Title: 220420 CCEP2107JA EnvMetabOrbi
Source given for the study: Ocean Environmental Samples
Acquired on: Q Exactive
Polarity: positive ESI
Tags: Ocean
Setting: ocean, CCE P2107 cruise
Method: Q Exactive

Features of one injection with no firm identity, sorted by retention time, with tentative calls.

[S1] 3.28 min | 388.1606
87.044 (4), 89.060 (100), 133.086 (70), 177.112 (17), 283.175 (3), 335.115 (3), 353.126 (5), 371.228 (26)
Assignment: C17H26NO9+; most likely C17H22O9 as [M+NH4]+. No structure assigned.

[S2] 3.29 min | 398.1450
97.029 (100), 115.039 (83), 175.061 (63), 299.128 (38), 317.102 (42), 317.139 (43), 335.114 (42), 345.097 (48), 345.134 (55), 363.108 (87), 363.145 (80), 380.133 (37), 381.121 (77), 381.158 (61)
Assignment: Precursor loses H2O + NH3 to 363.108. Best ion formula, uncertain: C18H24NO9+.

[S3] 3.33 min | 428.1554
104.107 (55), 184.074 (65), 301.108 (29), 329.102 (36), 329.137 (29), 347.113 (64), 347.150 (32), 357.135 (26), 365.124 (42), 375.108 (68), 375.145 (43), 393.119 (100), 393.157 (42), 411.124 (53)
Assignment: Precursor loses H2O + NH3 to 393.119. Small ions: 104.107 C5H14NO+. Often a marker: 104.107 (choline); isomers are possible. Candidate ion formulas, none certain: C19H26NO10+ (71% of fragment height). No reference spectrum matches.

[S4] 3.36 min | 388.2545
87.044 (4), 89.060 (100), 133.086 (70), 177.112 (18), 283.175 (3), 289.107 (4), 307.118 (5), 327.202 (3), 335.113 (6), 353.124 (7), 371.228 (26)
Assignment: Precursor loses NH3 to 371.228. [M+NH4]+ of C16H34O9, probably Octaethylene glycol, OCCOCCOCCOCCOCCOCCOCCOCCO.
Possible structures for C16H34O9 [M+NH4]+ (probability): Octaethylene glycol, OCCOCCOCCOCCOCCOCCOCCOCCO (0.88); other (0.12)

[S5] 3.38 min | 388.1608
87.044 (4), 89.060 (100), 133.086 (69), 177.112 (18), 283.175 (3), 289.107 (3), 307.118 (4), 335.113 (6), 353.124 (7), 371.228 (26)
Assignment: C17H26NO9+; most likely C17H22O9 as [M+NH4]+. No structure assigned.

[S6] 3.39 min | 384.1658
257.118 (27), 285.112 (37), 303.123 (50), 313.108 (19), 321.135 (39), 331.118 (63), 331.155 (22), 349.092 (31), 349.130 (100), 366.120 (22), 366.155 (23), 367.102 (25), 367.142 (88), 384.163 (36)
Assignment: Precursor loses H2O to 366.155, H2O + NH3 to 349.130. Composition C18H26NO8+; not identified further.

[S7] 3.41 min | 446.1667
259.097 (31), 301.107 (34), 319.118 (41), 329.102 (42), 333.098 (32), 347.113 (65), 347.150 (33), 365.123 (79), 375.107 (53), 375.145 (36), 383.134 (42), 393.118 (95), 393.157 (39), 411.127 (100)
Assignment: C19H28NO11+; most likely C19H24O11 as [M+NH4]+. No structure assigned.

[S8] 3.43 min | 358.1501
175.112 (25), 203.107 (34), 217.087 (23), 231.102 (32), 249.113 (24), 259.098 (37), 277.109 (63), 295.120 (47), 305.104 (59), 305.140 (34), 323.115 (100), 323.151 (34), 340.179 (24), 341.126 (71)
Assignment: Composition C16H24NO8+; not identified further. This scan alone may not settle the call.

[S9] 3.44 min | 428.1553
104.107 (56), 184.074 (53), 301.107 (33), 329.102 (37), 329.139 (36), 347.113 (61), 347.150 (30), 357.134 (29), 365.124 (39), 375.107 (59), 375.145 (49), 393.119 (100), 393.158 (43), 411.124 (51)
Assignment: Precursor loses H2O + NH3 to 393.119. Small ions: 104.107 C5H14NO+. Often a marker: 104.107 (choline); isomers are possible. Candidate ion formulas, none certain: C19H26NO10+ (70% of fragment height). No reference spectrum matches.

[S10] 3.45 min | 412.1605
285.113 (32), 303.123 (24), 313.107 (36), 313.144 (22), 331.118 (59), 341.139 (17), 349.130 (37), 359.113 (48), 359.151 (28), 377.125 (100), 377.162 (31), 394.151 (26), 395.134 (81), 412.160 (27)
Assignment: Precursor loses NH3 to 395.134, H2O + NH3 to 377.125. C19H26NO9+; most likely C19H22O9 as [M+NH4]+. No structure assigned.

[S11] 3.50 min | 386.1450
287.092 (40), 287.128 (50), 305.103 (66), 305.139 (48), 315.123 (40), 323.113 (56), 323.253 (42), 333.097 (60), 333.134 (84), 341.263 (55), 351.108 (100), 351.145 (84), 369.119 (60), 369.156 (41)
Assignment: Precursor loses NH3 to 369.119, H2O + NH3 to 351.108. C17H24NO9+; most likely C17H20O9 as [M+NH4]+. No structure assigned.

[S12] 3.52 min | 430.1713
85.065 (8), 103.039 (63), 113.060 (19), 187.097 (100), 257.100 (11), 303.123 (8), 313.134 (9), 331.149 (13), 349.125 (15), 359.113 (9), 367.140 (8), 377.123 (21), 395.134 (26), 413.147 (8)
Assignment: Precursor loses H2O + NH3 to 395.134. C19H28NO10+; most likely C19H24O10 as [M+NH4]+. No structure assigned.

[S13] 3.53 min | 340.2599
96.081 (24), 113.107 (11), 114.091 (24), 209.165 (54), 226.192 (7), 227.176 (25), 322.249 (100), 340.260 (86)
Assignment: Precursor loses H2O to 322.249. [M+H]+ of C18H33N3O3, probably O=C1CCCCCNC(=O)CCCCCNC(=O)CCCCCN1.
Possible structures for C18H33N3O3 [M+H]+ (probability): O=C1CCCCCNC(=O)CCCCCNC(=O)CCCCCN1 (0.75); other (0.25)

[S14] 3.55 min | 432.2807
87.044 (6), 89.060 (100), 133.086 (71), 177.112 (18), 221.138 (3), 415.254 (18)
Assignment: Precursor loses NH3 to 415.254. [M+NH4]+ of C18H38O10, probably Nonaethylene glycol, OCCOCCOCCOCCOCCOCCOCCOCCOCCO.
Possible structures for C18H38O10 [M+NH4]+ (probability): Nonaethylene glycol, OCCOCCOCCOCCOCCOCCOCCOCCOCCO (0.88); other (0.12)

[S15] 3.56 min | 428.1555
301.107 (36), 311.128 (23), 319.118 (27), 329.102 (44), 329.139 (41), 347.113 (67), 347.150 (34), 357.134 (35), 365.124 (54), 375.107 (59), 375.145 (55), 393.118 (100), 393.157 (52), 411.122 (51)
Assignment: Precursor loses H2O + NH3 to 393.118. C19H26NO10+; most likely C19H22O10 as [M+NH4]+. No structure assigned.
